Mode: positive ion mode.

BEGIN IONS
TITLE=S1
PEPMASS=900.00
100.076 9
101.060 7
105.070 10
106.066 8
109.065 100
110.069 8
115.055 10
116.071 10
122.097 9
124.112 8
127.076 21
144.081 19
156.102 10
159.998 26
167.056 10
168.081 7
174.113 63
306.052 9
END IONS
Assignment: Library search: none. No formula scored well. Fragments with one fitting formula: 174.113 C8H16NO3+, 156.102 C8H14NO2+, 144.081 C10H10N+, 127.076 C7H11O2+, 124.112 C8H14N+, 122.097 C8H12N+, 116.071 C5H10NO2+, 115.055 C9H7+, 109.065 C7H9O+, 106.066 C7H8N+, 105.070 C8H9+, 101.060 C5H9O2+, 100.076 C5H10NO+. RT 397 s.

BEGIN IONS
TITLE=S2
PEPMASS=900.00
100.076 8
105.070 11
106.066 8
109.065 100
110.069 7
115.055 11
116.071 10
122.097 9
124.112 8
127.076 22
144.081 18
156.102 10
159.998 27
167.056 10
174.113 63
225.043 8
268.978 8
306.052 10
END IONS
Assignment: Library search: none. No formula scored well. Fragments with one fitting formula: 174.113 C8H16NO3+, 156.102 C8H14NO2+, 144.081 C10H10N+, 127.076 C7H11O2+, 124.112 C8H14N+, 122.097 C8H12N+, 116.071 C5H10NO2+, 115.055 C9H7+, 109.065 C7H9O+, 106.066 C7H8N+, 105.070 C8H9+, 100.076 C5H10NO+. RT 398 s.

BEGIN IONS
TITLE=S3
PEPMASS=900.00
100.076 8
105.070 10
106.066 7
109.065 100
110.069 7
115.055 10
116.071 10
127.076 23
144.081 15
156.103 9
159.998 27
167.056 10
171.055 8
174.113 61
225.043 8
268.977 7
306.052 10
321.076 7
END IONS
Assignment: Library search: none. No formula scored well. Fragments with one fitting formula: 174.113 C8H16NO3+, 156.103 C8H14NO2+, 144.081 C10H10N+, 127.076 C7H11O2+, 116.071 C5H10NO2+, 115.055 C9H7+, 109.065 C7H9O+, 105.070 C8H9+, 100.076 C5H10NO+. RT 399 s.

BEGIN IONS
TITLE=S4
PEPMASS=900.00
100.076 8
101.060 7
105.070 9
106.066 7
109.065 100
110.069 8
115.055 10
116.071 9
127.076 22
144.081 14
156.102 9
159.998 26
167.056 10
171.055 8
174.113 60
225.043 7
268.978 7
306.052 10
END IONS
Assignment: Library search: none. No formula scored well. Fragments with one fitting formula: 174.113 C8H16NO3+, 156.102 C8H14NO2+, 144.081 C10H10N+, 127.076 C7H11O2+, 116.071 C5H10NO2+, 115.055 C9H7+, 109.065 C7H9O+, 106.066 C7H8N+, 105.070 C8H9+, 101.060 C5H9O2+, 100.076 C5H10NO+. RT 399 s.

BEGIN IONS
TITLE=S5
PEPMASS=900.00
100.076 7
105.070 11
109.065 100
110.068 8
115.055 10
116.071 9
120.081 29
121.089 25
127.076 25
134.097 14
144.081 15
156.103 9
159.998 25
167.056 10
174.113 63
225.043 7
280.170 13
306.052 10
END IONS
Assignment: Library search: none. No formula scored well. Fragments with one fitting formula: 174.113 C8H16NO3+, 144.081 C10H10N+, 134.097 C9H12N+, 127.076 C7H11O2+, 120.081 C8H10N+, 116.071 C5H10NO2+, 115.055 C9H7+, 109.065 C7H9O+, 105.070 C8H9+, 100.076 C5H10NO+. RT 400 s.

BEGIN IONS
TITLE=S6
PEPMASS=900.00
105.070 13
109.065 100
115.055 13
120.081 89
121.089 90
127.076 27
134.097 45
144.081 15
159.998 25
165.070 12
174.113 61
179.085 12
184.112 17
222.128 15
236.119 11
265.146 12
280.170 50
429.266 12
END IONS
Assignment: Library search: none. No formula scored well. Fragments with one fitting formula: 174.113 C8H16NO3+, 144.081 C10H10N+, 134.097 C9H12N+, 127.076 C7H11O2+, 120.081 C8H10N+, 115.055 C9H7+, 109.065 C7H9O+, 105.070 C8H9+. RT 401 s.

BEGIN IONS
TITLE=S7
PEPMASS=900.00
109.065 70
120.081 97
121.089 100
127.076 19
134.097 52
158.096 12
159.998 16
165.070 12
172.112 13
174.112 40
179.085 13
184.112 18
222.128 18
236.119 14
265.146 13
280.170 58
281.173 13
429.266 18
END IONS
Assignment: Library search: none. No formula scored well. Fragments with one fitting formula: 174.112 C8H16NO3+, 172.112 C12H14N+, 158.096 C11H12N+, 134.097 C9H12N+, 127.076 C7H11O2+, 120.081 C8H10N+, 109.065 C7H9O+. RT 401 s.

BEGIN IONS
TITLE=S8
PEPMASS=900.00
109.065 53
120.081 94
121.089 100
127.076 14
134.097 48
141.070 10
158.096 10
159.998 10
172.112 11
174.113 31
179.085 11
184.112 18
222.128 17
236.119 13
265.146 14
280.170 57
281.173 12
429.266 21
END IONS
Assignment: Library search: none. No formula scored well. Fragments with one fitting formula: 174.113 C8H16NO3+, 172.112 C12H14N+, 158.096 C11H12N+, 141.070 C11H9+, 134.097 C9H12N+, 127.076 C7H11O2+, 120.081 C8H10N+, 109.065 C7H9O+. RT 402 s.

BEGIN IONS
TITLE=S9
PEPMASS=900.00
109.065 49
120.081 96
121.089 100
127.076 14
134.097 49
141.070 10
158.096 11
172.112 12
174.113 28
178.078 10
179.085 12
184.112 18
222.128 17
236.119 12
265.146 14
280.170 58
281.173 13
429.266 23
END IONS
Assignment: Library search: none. No formula scored well. Fragments with one fitting formula: 174.113 C8H16NO3+, 172.112 C12H14N+, 158.096 C11H12N+, 141.070 C11H9+, 134.097 C9H12N+, 127.076 C7H11O2+, 120.081 C8H10N+, 109.065 C7H9O+. RT 403 s.

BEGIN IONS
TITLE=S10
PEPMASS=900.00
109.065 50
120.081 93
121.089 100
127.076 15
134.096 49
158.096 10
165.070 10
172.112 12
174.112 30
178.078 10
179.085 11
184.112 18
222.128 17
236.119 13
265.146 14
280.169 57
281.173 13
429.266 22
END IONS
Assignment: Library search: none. No formula scored well. Fragments with one fitting formula: 174.112 C8H16NO3+, 172.112 C12H14N+, 158.096 C11H12N+, 134.096 C9H12N+, 127.076 C7H11O2+, 120.081 C8H10N+, 109.065 C7H9O+. RT 403 s.

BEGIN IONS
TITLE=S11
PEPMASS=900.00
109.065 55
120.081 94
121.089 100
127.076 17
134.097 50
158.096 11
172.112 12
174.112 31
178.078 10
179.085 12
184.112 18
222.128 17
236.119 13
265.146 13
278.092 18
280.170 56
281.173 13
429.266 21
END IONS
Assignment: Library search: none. No formula scored well. Fragments with one fitting formula: 174.112 C8H16NO3+, 172.112 C12H14N+, 158.096 C11H12N+, 134.097 C9H12N+, 127.076 C7H11O2+, 120.081 C8H10N+, 109.065 C7H9O+. RT 404 s.

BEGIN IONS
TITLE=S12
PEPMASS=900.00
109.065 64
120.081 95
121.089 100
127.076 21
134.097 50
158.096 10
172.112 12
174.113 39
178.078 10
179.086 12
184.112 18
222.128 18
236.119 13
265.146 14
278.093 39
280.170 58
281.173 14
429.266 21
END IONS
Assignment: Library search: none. No formula scored well. Fragments with one fitting formula: 174.113 C8H16NO3+, 172.112 C12H14N+, 158.096 C11H12N+, 134.097 C9H12N+, 127.076 C7H11O2+, 120.081 C8H10N+, 109.065 C7H9O+. RT 404 s.

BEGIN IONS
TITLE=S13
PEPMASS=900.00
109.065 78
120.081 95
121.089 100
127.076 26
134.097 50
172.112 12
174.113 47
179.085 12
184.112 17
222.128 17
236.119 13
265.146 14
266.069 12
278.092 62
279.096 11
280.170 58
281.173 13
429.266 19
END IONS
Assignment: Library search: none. No formula scored well. Fragments with one fitting formula: 174.113 C8H16NO3+, 172.112 C12H14N+, 134.097 C9H12N+, 127.076 C7H11O2+, 120.081 C8H10N+, 109.065 C7H9O+. RT 405 s.

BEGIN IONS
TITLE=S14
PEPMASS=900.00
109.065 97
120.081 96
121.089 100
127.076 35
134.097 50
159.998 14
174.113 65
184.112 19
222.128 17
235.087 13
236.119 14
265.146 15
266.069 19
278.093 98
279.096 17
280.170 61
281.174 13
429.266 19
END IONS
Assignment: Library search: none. No formula scored well. Fragments with one fitting formula: 174.113 C8H16NO3+, 134.097 C9H12N+, 127.076 C7H11O2+, 120.081 C8H10N+, 109.065 C7H9O+. RT 405 s.

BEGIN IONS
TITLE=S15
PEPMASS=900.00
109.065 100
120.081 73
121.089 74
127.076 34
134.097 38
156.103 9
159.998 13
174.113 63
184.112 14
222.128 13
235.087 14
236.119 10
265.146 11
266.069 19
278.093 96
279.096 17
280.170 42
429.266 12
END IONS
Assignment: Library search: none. No formula scored well. Fragments with one fitting formula: 174.113 C8H16NO3+, 134.097 C9H12N+, 127.076 C7H11O2+, 120.081 C8H10N+, 109.065 C7H9O+. RT 406 s.

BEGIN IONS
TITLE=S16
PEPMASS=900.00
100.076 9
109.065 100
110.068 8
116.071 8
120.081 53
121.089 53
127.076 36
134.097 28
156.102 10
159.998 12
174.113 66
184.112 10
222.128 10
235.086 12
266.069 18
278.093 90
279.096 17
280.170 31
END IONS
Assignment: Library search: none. No formula scored well. Fragments with one fitting formula: 174.113 C8H16NO3+, 156.102 C8H14NO2+, 134.097 C9H12N+, 127.076 C7H11O2+, 120.081 C8H10N+, 116.071 C5H10NO2+, 109.065 C7H9O+, 100.076 C5H10NO+. RT 406 s.

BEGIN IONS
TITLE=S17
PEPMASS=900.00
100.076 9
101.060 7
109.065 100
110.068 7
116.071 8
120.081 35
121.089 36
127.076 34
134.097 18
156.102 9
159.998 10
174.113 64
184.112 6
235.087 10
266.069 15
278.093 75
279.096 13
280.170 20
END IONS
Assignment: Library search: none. No formula scored well. Fragments with one fitting formula: 174.113 C8H16NO3+, 156.102 C8H14NO2+, 134.097 C9H12N+, 127.076 C7H11O2+, 120.081 C8H10N+, 116.071 C5H10NO2+, 109.065 C7H9O+, 101.060 C5H9O2+, 100.076 C5H10NO+. RT 407 s.

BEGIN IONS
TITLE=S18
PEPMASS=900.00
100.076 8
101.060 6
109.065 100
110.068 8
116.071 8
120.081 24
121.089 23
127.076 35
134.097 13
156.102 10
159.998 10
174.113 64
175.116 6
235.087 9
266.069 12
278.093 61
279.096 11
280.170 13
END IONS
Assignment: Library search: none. No formula scored well. Fragments with one fitting formula: 174.113 C8H16NO3+, 156.102 C8H14NO2+, 134.097 C9H12N+, 127.076 C7H11O2+, 120.081 C8H10N+, 116.071 C5H10NO2+, 109.065 C7H9O+, 101.060 C5H9O2+, 100.076 C5H10NO+. RT 408 s.

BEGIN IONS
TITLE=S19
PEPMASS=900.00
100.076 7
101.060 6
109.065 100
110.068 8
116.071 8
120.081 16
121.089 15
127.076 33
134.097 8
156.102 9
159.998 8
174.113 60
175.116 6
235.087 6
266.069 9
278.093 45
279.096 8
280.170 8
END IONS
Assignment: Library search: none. No formula scored well. Fragments with one fitting formula: 174.113 C8H16NO3+, 156.102 C8H14NO2+, 134.097 C9H12N+, 127.076 C7H11O2+, 120.081 C8H10N+, 116.071 C5H10NO2+, 109.065 C7H9O+, 101.060 C5H9O2+, 100.076 C5H10NO+. RT 408 s.

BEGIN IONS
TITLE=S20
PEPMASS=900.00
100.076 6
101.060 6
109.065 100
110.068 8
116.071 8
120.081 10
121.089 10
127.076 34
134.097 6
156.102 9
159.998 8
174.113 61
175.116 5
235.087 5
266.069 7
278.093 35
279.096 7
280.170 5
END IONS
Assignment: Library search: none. No formula scored well. Fragments with one fitting formula: 174.113 C8H16NO3+, 156.102 C8H14NO2+, 134.097 C9H12N+, 127.076 C7H11O2+, 120.081 C8H10N+, 116.071 C5H10NO2+, 109.065 C7H9O+, 101.060 C5H9O2+, 100.076 C5H10NO+. RT 409 s.

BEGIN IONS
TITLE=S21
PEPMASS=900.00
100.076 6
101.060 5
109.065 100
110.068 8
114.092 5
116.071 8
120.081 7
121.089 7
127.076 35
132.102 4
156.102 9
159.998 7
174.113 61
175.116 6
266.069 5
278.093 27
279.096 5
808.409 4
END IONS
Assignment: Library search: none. No formula scored well. Fragments with one fitting formula: 174.113 C8H16NO3+, 156.102 C8H14NO2+, 127.076 C7H11O2+, 120.081 C8H10N+, 116.071 C5H10NO2+, 109.065 C7H9O+, 100.076 C5H10NO+. RT 409 s.

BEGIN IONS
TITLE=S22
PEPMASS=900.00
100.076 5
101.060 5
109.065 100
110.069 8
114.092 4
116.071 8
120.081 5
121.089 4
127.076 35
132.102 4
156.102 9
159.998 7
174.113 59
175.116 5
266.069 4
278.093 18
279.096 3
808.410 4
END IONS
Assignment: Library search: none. No formula scored well. Fragments with one fitting formula: 174.113 C8H16NO3+, 156.102 C8H14NO2+, 127.076 C7H11O2+, 120.081 C8H10N+, 116.071 C5H10NO2+, 109.065 C7H9O+, 100.076 C5H10NO+. RT 410 s.

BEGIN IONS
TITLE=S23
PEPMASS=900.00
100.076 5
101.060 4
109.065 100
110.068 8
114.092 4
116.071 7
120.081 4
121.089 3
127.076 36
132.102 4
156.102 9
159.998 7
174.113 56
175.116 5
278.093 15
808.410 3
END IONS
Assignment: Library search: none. No formula scored well. Fragments with one fitting formula: 174.113 C8H16NO3+, 156.102 C8H14NO2+, 127.076 C7H11O2+, 116.071 C5H10NO2+, 109.065 C7H9O+, 100.076 C5H10NO+. RT 410 s.

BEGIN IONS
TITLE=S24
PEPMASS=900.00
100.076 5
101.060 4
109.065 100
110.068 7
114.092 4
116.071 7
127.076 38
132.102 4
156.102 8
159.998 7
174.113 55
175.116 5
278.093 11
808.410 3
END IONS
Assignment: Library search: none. No formula scored well. Fragments with one fitting formula: 174.113 C8H16NO3+, 156.102 C8H14NO2+, 127.076 C7H11O2+, 116.071 C5H10NO2+, 109.065 C7H9O+. RT 411 s.

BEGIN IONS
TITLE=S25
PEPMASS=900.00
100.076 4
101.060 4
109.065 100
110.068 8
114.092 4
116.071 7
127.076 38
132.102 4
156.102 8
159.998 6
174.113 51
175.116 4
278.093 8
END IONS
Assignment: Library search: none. No formula scored well. Fragments with one fitting formula: 174.113 C8H16NO3+, 156.102 C8H14NO2+, 127.076 C7H11O2+, 116.071 C5H10NO2+, 109.065 C7H9O+. RT 412 s.

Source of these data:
Instrument: Q Exactive HF
Study design: A mixture of known natural products was analysed to compare data-dependent MS/MS acquisition with all-ion fragmentation on the same instrument. The runs differ only in acquisition mode.
Preparation in this study: Mixture of known natural product standards analysed on a Q Exactive HF with DDA MS/MS or all-ion fragmentation.
Method: all ion fragmentation (AIF), Q Exactive HF
Run type: standard
Material: mixture of known natural products
Project: DDA MS/MS and AIF of a mixture of known Natural Products.
